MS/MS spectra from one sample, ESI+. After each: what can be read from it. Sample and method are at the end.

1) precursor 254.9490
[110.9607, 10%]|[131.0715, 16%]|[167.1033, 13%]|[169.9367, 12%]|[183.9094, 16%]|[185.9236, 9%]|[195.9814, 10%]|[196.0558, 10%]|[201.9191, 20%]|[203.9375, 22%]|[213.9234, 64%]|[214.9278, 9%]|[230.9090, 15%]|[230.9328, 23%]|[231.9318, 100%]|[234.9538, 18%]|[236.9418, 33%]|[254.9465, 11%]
Likely inorganic or metal-containing ion. tR 0.7 min.

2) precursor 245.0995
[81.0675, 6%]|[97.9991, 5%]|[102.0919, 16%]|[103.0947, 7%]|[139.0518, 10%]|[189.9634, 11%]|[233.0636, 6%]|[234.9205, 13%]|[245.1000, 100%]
Tentative composition C9H18NaO6+. Another ion of the same compound would help confirm this. tR 0.8 min.

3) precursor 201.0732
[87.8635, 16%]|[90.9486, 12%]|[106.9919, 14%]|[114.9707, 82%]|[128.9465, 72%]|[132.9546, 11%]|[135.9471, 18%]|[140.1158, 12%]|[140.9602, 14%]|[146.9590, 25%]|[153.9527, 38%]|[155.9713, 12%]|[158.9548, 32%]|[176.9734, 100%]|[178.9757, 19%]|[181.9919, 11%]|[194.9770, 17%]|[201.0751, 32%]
Likely inorganic or metal-containing ion. This scan alone may not settle the call. tR 1.0 min.

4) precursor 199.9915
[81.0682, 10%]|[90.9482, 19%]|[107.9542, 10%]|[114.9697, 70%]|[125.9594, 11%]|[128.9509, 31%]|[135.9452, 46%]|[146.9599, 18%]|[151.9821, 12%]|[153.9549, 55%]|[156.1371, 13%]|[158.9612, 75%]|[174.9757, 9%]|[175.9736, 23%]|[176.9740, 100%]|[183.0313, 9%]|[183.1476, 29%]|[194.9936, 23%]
Likely inorganic or metal-containing ion. tR 1.5 min.

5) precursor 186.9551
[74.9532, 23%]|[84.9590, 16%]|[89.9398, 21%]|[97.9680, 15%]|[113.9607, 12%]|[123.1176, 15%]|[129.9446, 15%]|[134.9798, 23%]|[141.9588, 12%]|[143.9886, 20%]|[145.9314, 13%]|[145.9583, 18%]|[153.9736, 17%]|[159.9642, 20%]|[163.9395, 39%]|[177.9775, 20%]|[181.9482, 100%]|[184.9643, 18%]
Likely inorganic or metal-containing ion. This scan alone may not settle the call. tR 1.7 min.

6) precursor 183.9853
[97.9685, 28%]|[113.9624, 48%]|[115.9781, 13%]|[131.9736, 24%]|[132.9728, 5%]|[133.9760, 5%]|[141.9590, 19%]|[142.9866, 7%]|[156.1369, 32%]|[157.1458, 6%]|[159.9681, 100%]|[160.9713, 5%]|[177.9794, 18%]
Likely inorganic or metal-containing ion. tR 1.8 min.

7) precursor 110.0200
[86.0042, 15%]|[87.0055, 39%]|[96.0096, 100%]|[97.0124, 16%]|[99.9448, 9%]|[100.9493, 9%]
Reads as magnesium adduct ion (MgC2H4N3O+). This scan alone may not settle the call. tR 2.0 min.

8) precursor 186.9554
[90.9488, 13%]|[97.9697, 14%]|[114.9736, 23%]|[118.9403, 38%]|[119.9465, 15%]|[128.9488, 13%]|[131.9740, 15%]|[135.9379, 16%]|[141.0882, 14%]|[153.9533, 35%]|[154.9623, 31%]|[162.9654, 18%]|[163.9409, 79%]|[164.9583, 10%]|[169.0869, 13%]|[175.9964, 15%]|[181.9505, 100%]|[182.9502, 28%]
Likely inorganic or metal-containing ion. This scan alone may not settle the call. tR 2.3 min.

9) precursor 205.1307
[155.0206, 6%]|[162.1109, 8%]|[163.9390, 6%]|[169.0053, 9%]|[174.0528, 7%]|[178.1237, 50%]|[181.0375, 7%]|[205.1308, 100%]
Ion formula C10H18N2NaO+; adduct and structure open. Another ion of the same compound would help confirm this. tR 3.4 min.

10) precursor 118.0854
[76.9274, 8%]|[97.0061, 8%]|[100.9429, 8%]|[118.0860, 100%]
Tentative composition C5H12NO2+. This scan alone may not settle the call. tR 3.6 min.

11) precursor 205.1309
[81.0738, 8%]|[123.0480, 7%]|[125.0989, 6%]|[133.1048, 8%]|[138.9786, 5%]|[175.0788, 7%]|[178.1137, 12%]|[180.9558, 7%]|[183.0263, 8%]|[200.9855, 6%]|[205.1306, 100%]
Tentative composition C10H18N2NaO+. This scan alone may not settle the call. tR 3.9 min.

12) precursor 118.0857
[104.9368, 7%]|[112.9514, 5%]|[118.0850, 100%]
Tentative composition C5H12NO2+. This scan alone may not settle the call. tR 4.2 min.

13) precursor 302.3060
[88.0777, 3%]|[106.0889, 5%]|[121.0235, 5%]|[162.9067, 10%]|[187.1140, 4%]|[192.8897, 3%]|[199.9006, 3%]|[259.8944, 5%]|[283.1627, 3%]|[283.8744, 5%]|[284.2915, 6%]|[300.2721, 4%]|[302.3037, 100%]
Tentative composition C18H40NO2+. tR 4.3 min.

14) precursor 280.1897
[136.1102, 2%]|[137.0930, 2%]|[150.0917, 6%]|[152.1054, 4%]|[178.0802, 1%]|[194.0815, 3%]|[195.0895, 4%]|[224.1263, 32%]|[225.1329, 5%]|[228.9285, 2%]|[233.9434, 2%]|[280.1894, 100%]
Ion formula C16H26NO3+; adduct and structure open. This scan alone may not settle the call. tR 4.3 min.

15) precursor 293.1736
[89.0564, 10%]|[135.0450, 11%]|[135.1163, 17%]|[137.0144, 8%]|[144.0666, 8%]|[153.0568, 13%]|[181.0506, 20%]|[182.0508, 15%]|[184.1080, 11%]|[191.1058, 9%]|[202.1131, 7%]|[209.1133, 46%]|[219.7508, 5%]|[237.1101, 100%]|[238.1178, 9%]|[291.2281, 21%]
Ion formula C17H25O4+; adduct and structure open. This scan alone may not settle the call. tR 4.5 min.

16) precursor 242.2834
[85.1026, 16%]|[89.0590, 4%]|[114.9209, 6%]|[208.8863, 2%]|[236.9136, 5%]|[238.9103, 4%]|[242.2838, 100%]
Ion formula C16H36N+; adduct and structure open. This scan alone may not settle the call. tR 4.6 min.

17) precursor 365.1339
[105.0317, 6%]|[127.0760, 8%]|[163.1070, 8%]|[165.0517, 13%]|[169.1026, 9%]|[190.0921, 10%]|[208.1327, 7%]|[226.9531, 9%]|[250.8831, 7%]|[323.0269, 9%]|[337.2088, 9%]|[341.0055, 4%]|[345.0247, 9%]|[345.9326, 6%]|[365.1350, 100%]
Tentative composition C20H22NaO5+. Another ion of the same compound would help confirm this. tR 4.6 min.

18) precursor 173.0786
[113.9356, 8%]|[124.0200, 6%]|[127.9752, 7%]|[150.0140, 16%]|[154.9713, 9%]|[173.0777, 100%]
Ion formula C6H14NaO4+; adduct and structure open. Another ion of the same compound would help confirm this. tR 4.9 min.

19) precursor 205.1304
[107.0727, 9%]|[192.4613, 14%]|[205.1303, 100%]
Tentative composition C10H18N2NaO+. Another ion of the same compound would help confirm this. tR 5.0 min.

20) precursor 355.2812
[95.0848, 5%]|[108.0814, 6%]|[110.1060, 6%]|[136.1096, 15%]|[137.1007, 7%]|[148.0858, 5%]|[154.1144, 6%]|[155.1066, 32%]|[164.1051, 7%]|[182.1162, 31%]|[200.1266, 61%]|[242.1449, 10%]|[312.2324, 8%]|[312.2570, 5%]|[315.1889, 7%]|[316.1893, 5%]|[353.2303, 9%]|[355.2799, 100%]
Unassigned. tR 5.0 min.

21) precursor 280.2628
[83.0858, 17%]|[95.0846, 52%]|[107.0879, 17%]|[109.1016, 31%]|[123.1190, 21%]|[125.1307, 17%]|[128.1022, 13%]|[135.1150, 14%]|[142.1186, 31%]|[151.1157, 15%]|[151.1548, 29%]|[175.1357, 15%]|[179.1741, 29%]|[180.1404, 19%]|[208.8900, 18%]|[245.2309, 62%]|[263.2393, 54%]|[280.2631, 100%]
Ion formula C18H34NO+; adduct and structure open. Much of the strong signal is not assigned to this ion. tR 5.4 min.

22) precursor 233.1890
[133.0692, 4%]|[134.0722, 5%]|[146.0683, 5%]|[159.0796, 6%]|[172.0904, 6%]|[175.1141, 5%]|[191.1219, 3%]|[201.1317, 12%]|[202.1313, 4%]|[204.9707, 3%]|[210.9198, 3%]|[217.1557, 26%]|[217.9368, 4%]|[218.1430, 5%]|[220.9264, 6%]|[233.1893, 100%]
Ion formula C16H25O+; adduct and structure open. This scan alone may not settle the call. tR 5.4 min.

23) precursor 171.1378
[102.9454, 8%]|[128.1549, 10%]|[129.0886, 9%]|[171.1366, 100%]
Likely formula C10H18O2 ([M+H]+, ion C10H19O2+). tR 5.7 min.

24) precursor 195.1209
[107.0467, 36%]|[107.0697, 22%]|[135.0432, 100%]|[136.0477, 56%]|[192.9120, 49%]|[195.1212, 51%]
Tentative composition C11H16NO2+. What was isolated is the M+1 isotope of that ion. tR 6.1 min.

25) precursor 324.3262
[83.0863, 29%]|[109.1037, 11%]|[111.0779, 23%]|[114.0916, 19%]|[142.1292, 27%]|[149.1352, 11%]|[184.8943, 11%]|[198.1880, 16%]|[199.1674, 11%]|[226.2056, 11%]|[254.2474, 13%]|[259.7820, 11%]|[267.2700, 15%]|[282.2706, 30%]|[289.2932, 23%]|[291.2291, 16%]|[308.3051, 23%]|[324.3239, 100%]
Tentative composition C21H42NO+. tR 7.0 min.

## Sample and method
Instrument: maXis
This injection: run type: blank; method: RP C18 LC-MS/MS positive, maXis qTOF
Dataset: AMG 500 antibiotics 09222016
MassIVE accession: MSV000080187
